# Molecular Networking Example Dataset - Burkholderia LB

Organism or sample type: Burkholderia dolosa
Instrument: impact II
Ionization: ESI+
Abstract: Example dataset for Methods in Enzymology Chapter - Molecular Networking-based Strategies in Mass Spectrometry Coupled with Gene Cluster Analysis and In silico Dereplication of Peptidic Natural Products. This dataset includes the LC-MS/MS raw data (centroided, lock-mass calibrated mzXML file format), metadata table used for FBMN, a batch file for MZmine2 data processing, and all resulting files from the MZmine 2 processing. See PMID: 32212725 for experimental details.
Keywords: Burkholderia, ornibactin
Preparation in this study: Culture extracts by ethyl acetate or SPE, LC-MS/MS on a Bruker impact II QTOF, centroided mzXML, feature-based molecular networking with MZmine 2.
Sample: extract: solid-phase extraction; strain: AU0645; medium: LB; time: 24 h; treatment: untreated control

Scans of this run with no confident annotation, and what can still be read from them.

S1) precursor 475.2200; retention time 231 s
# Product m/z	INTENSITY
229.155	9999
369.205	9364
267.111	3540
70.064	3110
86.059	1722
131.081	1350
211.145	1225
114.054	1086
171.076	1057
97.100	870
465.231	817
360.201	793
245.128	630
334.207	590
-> Likely formula C20H34N4O7S ([M+H]+, ion C20H35N4O7S+).
Fragment ions: 70.064 = C4H8N+; 86.059 = C4H8NO+; 97.100 = C7H13+; 114.054 = C5H8NO2+; 131.081 = C5H11N2O2+; 171.076 = C7H11N2O3+; 211.145 = C11H19N2O2+; 229.155 = C11H21N2O3+; 245.128 = C14H17N2O2+; 360.201 = C17H30NO7+

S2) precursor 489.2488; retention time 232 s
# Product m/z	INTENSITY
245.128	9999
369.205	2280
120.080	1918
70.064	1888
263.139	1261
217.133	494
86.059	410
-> Ion formula C28H33N4O4+; adduct and structure open. A better scan would help confirm this.
Fragment ions: 70.064 = C4H8N+; 86.059 = C4H8NO+; 120.080 = C8H10N+; 217.133 = C13H17N2O+; 245.128 = C14H17N2O2+; 263.139 = C14H19N2O3+

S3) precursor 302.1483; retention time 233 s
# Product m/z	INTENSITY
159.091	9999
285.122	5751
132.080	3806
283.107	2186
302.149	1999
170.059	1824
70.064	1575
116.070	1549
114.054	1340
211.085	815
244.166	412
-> [M+H]+ of C16H19N3O3; probably trp-pro, NC(Cc1c[nH]c2ccccc12)C(=O)N1CCCC1C(=O)O or a near isomer.
Fragment ions: 70.064 = C4H8N+; 114.054 = C5H8NO2+; 116.070 = C5H10NO2+; 132.080 = C9H10N+; 159.091 = C10H11N2+; 170.059 = C11H8NO+; 211.085 = C13H11N2O+; 285.122 = C16H17N2O3+; 302.149 = C16H20N3O3+ (precursor)
Possible structures for C16H19N3O3 [M+H]+ (probability): trp-pro, NC(Cc1c[nH]c2ccccc12)C(=O)N1CCCC1C(=O)O 0.83; not listed 0.17

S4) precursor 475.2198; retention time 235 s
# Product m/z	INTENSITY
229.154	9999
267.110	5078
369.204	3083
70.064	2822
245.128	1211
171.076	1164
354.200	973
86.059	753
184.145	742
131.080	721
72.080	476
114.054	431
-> Likely formula C20H34N4O7S ([M+H]+, ion C20H35N4O7S+). A better scan would help confirm this.
Fragment ions: 70.064 = C4H8N+; 72.080 = C4H10N+; 86.059 = C4H8NO+; 114.054 = C5H8NO2+; 131.080 = C5H11N2O2+; 171.076 = C7H11N2O3+; 184.145 = C9H18N3O+; 229.154 = C11H21N2O3+; 245.128 = C14H17N2O2+; 354.200 = C17H28N3O5+

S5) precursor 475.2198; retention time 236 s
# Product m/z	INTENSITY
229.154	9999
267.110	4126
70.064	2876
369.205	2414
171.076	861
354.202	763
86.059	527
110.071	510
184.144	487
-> Likely formula C20H34N4O7S ([M+H]+, ion C20H35N4O7S+). A better scan would help confirm this.
Fragment ions: 70.064 = C4H8N+; 86.059 = C4H8NO+; 110.071 = C5H8N3+; 171.076 = C7H11N2O3+; 184.144 = C9H18N3O+; 229.154 = C11H21N2O3+

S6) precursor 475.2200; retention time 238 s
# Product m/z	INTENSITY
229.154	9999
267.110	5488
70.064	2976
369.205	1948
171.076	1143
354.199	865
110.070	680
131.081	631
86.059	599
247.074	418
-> Likely formula C20H34N4O7S ([M+H]+, ion C20H35N4O7S+). A better scan would help confirm this.
Fragment ions: 70.064 = C4H8N+; 86.059 = C4H8NO+; 110.070 = C5H8N3+; 131.081 = C5H11N2O2+; 171.076 = C7H11N2O3+; 229.154 = C11H21N2O3+; 354.199 = C17H28N3O5+

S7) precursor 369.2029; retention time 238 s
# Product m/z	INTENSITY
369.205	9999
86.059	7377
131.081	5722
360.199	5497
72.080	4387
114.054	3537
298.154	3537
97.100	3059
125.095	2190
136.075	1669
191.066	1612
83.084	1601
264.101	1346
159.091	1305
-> Fragments with one fitting formula: 97.100 C7H13+, 86.059 C4H8NO+, 83.084 C6H11+, 72.080 C4H10N+.

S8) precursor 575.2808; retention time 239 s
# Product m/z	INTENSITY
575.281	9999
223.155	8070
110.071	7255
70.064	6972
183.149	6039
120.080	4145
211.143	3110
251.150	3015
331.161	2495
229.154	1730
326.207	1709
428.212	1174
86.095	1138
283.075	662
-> [M+H]+ of C27H38N6O8; probably NC(=O)CCC(NC(=O)C1CCCN1C(=O)C1CCCN1C(=O)C(N)Cc1ccccc1)C(=O)NC(CO)C(=O)O or a near isomer. Likely class: Polypeptides.
Fragment ions: 70.064 = C4H8N+; 86.095 = C5H12N+; 110.071 = C5H8N3+; 120.080 = C8H10N+; 183.149 = C10H19N2O+; 211.143 = C11H19N2O2+; 229.154 = C11H21N2O3+; 326.207 = C16H28N3O4+; 331.161 = C13H23N4O6+; 428.212 = C18H30N5O7+; 575.281 = C27H39N6O8+ (precursor)
Possible structures for C27H38N6O8 [M+H]+ (probability): NC(=O)CCC(NC(=O)C1CCCN1C(=O)C1CCCN1C(=O)C(N)Cc1ccccc1)C(=O)NC(CO)C(=O)O 0.72; not listed 0.28

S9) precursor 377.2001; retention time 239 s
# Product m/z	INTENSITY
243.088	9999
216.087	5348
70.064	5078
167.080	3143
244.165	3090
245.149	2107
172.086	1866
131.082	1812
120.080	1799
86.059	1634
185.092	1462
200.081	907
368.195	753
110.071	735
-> Fragments with one fitting formula: 86.059 C4H8NO+, 70.064 C4H8N+.

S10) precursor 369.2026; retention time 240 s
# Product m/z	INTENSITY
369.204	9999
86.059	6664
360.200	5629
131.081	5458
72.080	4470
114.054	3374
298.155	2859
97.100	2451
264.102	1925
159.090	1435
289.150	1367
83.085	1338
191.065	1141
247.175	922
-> Fragments with one fitting formula: 97.100 C7H13+, 86.059 C4H8NO+, 83.085 C6H11+, 72.080 C4H10N+.

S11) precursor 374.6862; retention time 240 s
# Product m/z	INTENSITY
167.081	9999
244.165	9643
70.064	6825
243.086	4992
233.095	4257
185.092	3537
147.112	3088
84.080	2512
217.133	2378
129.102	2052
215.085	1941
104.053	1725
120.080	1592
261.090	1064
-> Fragments with one fitting formula: 84.080 C5H10N+, 70.064 C4H8N+.

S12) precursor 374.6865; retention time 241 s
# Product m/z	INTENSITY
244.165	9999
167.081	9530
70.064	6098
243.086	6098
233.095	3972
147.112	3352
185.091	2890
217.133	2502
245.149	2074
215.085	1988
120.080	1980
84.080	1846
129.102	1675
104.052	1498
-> Fragments with one fitting formula: 84.080 C5H10N+, 70.064 C4H8N+.

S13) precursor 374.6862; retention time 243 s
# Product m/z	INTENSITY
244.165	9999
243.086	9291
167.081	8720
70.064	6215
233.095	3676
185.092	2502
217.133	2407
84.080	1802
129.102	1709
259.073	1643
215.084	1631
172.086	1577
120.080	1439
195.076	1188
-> Fragments with one fitting formula: 84.080 C5H10N+, 70.064 C4H8N+.

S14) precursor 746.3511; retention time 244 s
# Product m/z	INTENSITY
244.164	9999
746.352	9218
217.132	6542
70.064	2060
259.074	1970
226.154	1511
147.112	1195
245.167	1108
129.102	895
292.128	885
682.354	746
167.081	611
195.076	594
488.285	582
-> Likely formula C35H51N7O9S ([M+H]+, ion C35H52N7O9S+). Likely class: Polypeptides.
Fragment ions: 70.064 = C4H8N+; 129.102 = C6H13N2O+; 147.112 = C6H15N2O2+; 167.081 = C8H11N2O2+; 195.076 = C9H11N2O3+; 217.132 = C13H17N2O+; 226.154 = C11H20N3O2+; 244.164 = C11H22N3O3+; 746.352 = C35H52N7O9S+ (precursor)
Possible structures for C35H51N7O9S [M+H]+ (probability): CS(=O)CCC(NC(=O)C1CCC(=O)N1)C(=O)N1CCCC1C(=O)NC(Cc1ccccc1)C(=O)N1CCCC1C(=O)NC(CCCCN)C(=O)O (in silico) 0.20; not listed 0.80

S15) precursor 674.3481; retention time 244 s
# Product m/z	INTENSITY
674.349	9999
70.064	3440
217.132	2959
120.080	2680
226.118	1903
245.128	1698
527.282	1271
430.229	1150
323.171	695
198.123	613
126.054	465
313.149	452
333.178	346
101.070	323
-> [M+H]+ of C32H47N7O9; probably CC(C)C(NC(=O)C(CO)NC(=O)C(CCC(N)=O)NC(=O)C1CCCN1C(=O)C1CCCN1C(=O)C(N)Cc1ccccc1)C(=O)O or a near isomer.
Fragment ions: 70.064 = C4H8N+; 101.070 = C4H9N2O+; 120.080 = C8H10N+; 126.054 = C6H8NO2+; 198.123 = C9H16N3O2+; 217.132 = C13H17N2O+; 226.118 = C10H16N3O3+; 245.128 = C14H17N2O2+; 674.349 = C32H48N7O9+ (precursor)
Possible structures for C32H47N7O9 [M+H]+ (probability): CC(C)C(NC(=O)C(CO)NC(=O)C(CCC(N)=O)NC(=O)C1CCCN1C(=O)C1CCCN1C(=O)C(N)Cc1ccccc1)C(=O)O 0.75; not listed 0.25

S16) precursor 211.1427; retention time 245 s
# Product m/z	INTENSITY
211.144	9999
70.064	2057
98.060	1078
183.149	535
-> [M+H]+ of C11H18N2O2; probably Cyclo(proline-leucine), CC(C)CC1NC(=O)C2CCCN2C1=O or a near isomer.
Fragment ions: 70.064 = C4H8N+; 98.060 = C5H8NO+; 183.149 = C10H19N2O+; 211.144 = C11H19N2O2+ (precursor)
Possible structures for C11H18N2O2 [M+H]+ (probability): Cyclo(proline-leucine), CC(C)CC1NC(=O)C2CCCN2C1=O 0.71; N-cyclopentyl-1-methyl-5-oxopyrrolidine-2-carboxamide, CN1C(=O)CCC1C(=O)NC1CCCC1 0.05; not listed 0.24

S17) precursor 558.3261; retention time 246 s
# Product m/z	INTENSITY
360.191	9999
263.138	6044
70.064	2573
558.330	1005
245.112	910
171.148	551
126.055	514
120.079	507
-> [M+H]+ of C29H43N5O6; probably CC(C)C(N)C(=O)NC(C(=O)N1CCCC1C(=O)N1CCCC1C(=O)NC(Cc1ccccc1)C(=O)O)C(C)C or a near isomer. Likely class: Polypeptides.
Fragment ions: 70.064 = C4H8N+; 120.079 = C8H10N+; 126.055 = C6H8NO2+; 171.148 = C9H19N2O+; 245.112 = C10H17N2O5+; 263.138 = C14H19N2O3+; 360.191 = C19H26N3O4+; 558.330 = C29H44N5O6+ (precursor)
Possible structures for C29H43N5O6 [M+H]+ (probability): CC(C)C(N)C(=O)NC(C(=O)N1CCCC1C(=O)N1CCCC1C(=O)NC(Cc1ccccc1)C(=O)O)C(C)C 0.74; not listed 0.26

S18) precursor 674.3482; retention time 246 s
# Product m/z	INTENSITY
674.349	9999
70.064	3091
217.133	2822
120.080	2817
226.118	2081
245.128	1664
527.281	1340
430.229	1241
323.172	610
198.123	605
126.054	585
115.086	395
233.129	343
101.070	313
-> Tentatively CC(C)C(NC(=O)C(CO)NC(=O)C(CCC(N)=O)NC(=O)C1CCCN1C(=O)C1CCCN1C(=O)C(N)Cc1ccccc1)C(=O)O or a related isomer (C32H47N7O9, [M+H]+).
Fragment ions: 70.064 = C4H8N+; 101.070 = C4H9N2O+; 115.086 = C5H11N2O+; 120.080 = C8H10N+; 126.054 = C6H8NO2+; 198.123 = C9H16N3O2+; 217.133 = C13H17N2O+; 226.118 = C10H16N3O3+; 233.129 = C13H17N2O2+; 245.128 = C14H17N2O2+; 674.349 = C32H48N7O9+ (precursor)
Possible structures for C32H47N7O9 [M+H]+ (probability): CC(C)C(NC(=O)C(CO)NC(=O)C(CCC(N)=O)NC(=O)C1CCCN1C(=O)C1CCCN1C(=O)C(N)Cc1ccccc1)C(=O)O 0.67; not listed 0.33

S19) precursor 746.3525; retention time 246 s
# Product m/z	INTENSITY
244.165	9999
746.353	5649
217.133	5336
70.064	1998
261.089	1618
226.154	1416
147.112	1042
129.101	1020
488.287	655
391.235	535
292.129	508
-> Likely formula C35H51N7O9S ([M+H]+, ion C35H52N7O9S+).
Fragment ions: 70.064 = C4H8N+; 129.101 = C6H13N2O+; 147.112 = C6H15N2O2+; 217.133 = C13H17N2O+; 226.154 = C11H20N3O2+; 244.165 = C11H22N3O3+; 746.353 = C35H52N7O9S+ (precursor)
Possible structures for C35H51N7O9S [M+H]+ (probability): CS(=O)CCC(NC(=O)C1CCC(=O)N1)C(=O)N1CCCC1C(=O)NC(Cc1ccccc1)C(=O)N1CCCC1C(=O)NC(CCCCN)C(=O)O (in silico) 0.20; not listed 0.80

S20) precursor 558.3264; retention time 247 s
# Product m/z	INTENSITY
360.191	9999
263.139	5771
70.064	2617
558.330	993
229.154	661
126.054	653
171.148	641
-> [M+H]+ of C29H43N5O6; probably CC(C)C(N)C(=O)NC(C(=O)N1CCCC1C(=O)N1CCCC1C(=O)NC(Cc1ccccc1)C(=O)O)C(C)C or a near isomer.
Fragment ions: 70.064 = C4H8N+; 126.054 = C6H8NO2+; 171.148 = C9H19N2O+; 229.154 = C11H21N2O3+; 263.139 = C14H19N2O3+; 360.191 = C19H26N3O4+; 558.330 = C29H44N5O6+ (precursor)
Possible structures for C29H43N5O6 [M+H]+ (probability): CC(C)C(N)C(=O)NC(C(=O)N1CCCC1C(=O)N1CCCC1C(=O)NC(Cc1ccccc1)C(=O)O)C(C)C 0.75; not listed 0.25

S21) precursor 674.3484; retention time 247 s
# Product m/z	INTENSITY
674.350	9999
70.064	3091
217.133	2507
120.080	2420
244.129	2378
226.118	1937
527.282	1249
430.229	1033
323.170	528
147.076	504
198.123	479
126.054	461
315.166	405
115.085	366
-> Tentatively CC(C)C(NC(=O)C(CO)NC(=O)C(CCC(N)=O)NC(=O)C1CCCN1C(=O)C1CCCN1C(=O)C(N)Cc1ccccc1)C(=O)O or a related isomer (C32H47N7O9, [M+H]+). Likely class: Polypeptides.
Fragment ions: 70.064 = C4H8N+; 115.085 = C5H11N2O+; 120.080 = C8H10N+; 126.054 = C6H8NO2+; 147.076 = C5H11N2O3+; 198.123 = C9H16N3O2+; 217.133 = C13H17N2O+; 226.118 = C10H16N3O3+; 674.350 = C32H48N7O9+ (precursor)
Possible structures for C32H47N7O9 [M+H]+ (probability): CC(C)C(NC(=O)C(CO)NC(=O)C(CCC(N)=O)NC(=O)C1CCCN1C(=O)C1CCCN1C(=O)C(N)Cc1ccccc1)C(=O)O 0.65; not listed 0.35

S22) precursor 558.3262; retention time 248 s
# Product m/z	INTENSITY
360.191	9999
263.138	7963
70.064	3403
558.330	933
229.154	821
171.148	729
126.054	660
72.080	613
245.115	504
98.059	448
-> [M+H]+ of C29H43N5O6; probably CC(C)C(N)C(=O)NC(C(=O)N1CCCC1C(=O)N1CCCC1C(=O)NC(Cc1ccccc1)C(=O)O)C(C)C or a near isomer.
Fragment ions: 70.064 = C4H8N+; 72.080 = C4H10N+; 98.059 = C5H8NO+; 126.054 = C6H8NO2+; 171.148 = C9H19N2O+; 229.154 = C11H21N2O3+; 245.115 = C15H17O3+; 263.138 = C14H19N2O3+; 360.191 = C19H26N3O4+; 558.330 = C29H44N5O6+ (precursor)
Possible structures for C29H43N5O6 [M+H]+ (probability): CC(C)C(N)C(=O)NC(C(=O)N1CCCC1C(=O)N1CCCC1C(=O)NC(Cc1ccccc1)C(=O)O)C(C)C 0.75; not listed 0.25

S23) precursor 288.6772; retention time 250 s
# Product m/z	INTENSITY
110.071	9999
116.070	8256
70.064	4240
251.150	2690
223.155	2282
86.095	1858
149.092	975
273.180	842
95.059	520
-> Fragments with one fitting formula: 86.095 C5H12N+, 70.064 C4H8N+.

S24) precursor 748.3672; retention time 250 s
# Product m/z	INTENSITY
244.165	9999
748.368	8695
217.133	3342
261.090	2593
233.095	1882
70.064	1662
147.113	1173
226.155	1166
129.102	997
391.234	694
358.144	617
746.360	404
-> [M+H]+ of C35H53N7O9S; probably CSCCC(NC(=O)C(N)CCC(=O)O)C(=O)N1CCCC1C(=O)NC(Cc1ccccc1)C(=O)N1CCCC1C(=O)NC(CCCCN)C(=O)O or a near isomer.
Fragment ions: 70.064 = C4H8N+; 129.102 = C6H13N2O+; 147.113 = C6H15N2O2+; 217.133 = C13H17N2O+; 226.155 = C11H20N3O2+; 244.165 = C11H22N3O3+; 748.368 = C35H54N7O9S+ (precursor)
Possible structures for C35H53N7O9S [M+H]+ (probability): CSCCC(NC(=O)C(N)CCC(=O)O)C(=O)N1CCCC1C(=O)NC(Cc1ccccc1)C(=O)N1CCCC1C(=O)NC(CCCCN)C(=O)O 0.75; not listed 0.25

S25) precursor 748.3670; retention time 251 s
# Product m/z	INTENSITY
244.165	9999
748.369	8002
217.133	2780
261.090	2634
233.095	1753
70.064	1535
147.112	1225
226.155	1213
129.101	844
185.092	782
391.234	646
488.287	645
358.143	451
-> [M+H]+ of C35H53N7O9S; probably CSCCC(NC(=O)C(N)CCC(=O)O)C(=O)N1CCCC1C(=O)NC(Cc1ccccc1)C(=O)N1CCCC1C(=O)NC(CCCCN)C(=O)O or a near isomer.
Fragment ions: 70.064 = C4H8N+; 129.101 = C6H13N2O+; 147.112 = C6H15N2O2+; 185.092 = C8H13N2O3+; 217.133 = C13H17N2O+; 226.155 = C11H20N3O2+; 244.165 = C11H22N3O3+; 748.369 = C35H54N7O9S+ (precursor)
Possible structures for C35H53N7O9S [M+H]+ (probability): CSCCC(NC(=O)C(N)CCC(=O)O)C(=O)N1CCCC1C(=O)NC(Cc1ccccc1)C(=O)N1CCCC1C(=O)NC(CCCCN)C(=O)O 0.76; not listed 0.24

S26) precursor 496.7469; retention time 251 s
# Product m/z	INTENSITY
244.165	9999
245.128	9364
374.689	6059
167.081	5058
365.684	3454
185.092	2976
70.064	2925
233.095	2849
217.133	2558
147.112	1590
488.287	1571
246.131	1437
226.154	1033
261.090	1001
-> Fragments with one fitting formula: 70.064 C4H8N+.

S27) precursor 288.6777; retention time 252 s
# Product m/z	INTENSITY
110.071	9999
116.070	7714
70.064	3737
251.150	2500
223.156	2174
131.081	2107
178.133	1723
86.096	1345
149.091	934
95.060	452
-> Fragments with one fitting formula: 86.096 C5H12N+, 70.064 C4H8N+.

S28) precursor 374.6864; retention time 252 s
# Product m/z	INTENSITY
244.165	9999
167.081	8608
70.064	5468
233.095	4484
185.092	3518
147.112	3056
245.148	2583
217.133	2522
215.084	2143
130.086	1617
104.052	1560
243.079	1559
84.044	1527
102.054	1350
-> Fragments with one fitting formula: 102.054 C4H8NO2+, 70.064 C4H8N+.

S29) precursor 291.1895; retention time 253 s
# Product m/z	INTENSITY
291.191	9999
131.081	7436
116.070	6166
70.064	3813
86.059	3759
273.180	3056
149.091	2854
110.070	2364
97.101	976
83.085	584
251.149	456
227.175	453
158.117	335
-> Tentative composition C13H27N2O5+.
Fragment ions: 70.064 = C4H8N+; 83.085 = C6H11+; 86.059 = C4H8NO+; 97.101 = C7H13+; 116.070 = C5H10NO2+; 131.081 = C5H11N2O2+; 149.091 = C5H13N2O3+; 158.117 = C8H16NO2+; 227.175 = C12H23N2O2+; 273.180 = C13H25N2O4+; 291.191 = C13H27N2O5+ (precursor)
Possible structures for C13H26N2O5 [M+H]+ (probability): CCCCCC(O)CC(=O)N(O)CCCC(N)C(=O)O (in silico) 0.15; not listed 0.85
